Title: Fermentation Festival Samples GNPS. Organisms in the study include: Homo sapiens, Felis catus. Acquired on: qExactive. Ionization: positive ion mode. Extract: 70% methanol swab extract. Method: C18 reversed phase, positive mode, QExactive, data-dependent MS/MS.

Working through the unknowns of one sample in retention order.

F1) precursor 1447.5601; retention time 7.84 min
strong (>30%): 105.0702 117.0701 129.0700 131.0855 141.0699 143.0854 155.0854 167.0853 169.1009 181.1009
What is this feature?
Small ions: 169.1009 C13H13+, 155.0854 C12H11+, 143.0854 C11H11+, 141.0699 C11H9+, 131.0855 C10H11+, 129.0700 C10H9+, 117.0701 C9H9+, 105.0702 C8H9+. No formula scored well. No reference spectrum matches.

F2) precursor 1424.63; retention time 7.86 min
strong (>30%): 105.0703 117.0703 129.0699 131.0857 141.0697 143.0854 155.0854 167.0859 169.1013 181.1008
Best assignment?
Small ions: 169.1013 C13H13+, 167.0859 C13H11+, 155.0854 C12H11+, 143.0854 C11H11+, 141.0697 C11H9+, 131.0857 C10H11+, 129.0699 C10H9+, 117.0703 C9H9+, 105.0703 C8H9+. No formula scored well. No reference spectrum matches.

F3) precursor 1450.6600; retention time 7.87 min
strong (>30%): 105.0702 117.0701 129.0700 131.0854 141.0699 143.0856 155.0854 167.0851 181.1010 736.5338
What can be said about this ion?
Small ions: 155.0854 C12H11+, 143.0856 C11H11+, 141.0699 C11H9+, 131.0854 C10H11+, 129.0700 C10H9+, 117.0701 C9H9+, 105.0702 C8H9+. No formula scored well. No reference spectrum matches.

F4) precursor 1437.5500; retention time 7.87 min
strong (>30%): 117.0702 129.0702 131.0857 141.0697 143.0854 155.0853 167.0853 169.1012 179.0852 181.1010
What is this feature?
Small ions: 169.1012 C13H13+, 155.0853 C12H11+, 143.0854 C11H11+, 141.0697 C11H9+, 131.0857 C10H11+, 129.0702 C10H9+, 117.0702 C9H9+. No formula scored well. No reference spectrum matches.

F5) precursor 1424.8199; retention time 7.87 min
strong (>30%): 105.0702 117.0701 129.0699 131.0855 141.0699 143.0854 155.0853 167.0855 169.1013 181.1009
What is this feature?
Small ions: 169.1013 C13H13+, 155.0853 C12H11+, 143.0854 C11H11+, 141.0699 C11H9+, 131.0855 C10H11+, 129.0699 C10H9+, 117.0701 C9H9+, 105.0702 C8H9+. No formula scored well. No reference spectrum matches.

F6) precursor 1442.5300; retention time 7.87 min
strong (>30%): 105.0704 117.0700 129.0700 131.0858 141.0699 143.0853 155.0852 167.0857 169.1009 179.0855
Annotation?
Small ions: 169.1009 C13H13+, 155.0852 C12H11+, 143.0853 C11H11+, 141.0699 C11H9+, 131.0858 C10H11+, 129.0700 C10H9+, 117.0700 C9H9+, 105.0704 C8H9+. No formula scored well. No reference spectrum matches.

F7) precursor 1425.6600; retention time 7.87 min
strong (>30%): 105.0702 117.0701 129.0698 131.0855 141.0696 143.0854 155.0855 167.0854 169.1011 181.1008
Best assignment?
Small ions: 169.1011 C13H13+, 155.0855 C12H11+, 143.0854 C11H11+, 141.0696 C11H9+, 131.0855 C10H11+, 129.0698 C10H9+, 117.0701 C9H9+, 105.0702 C8H9+. No formula scored well. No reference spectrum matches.

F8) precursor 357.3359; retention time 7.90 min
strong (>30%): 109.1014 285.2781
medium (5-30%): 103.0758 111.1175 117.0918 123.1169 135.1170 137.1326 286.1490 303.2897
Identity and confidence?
Small ions: 137.1326 C10H17+, 135.1170 C10H15+, 123.1169 C9H15+, 109.1014 C8H13+, 103.0758 C5H11O2+. No formula scored well. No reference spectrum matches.
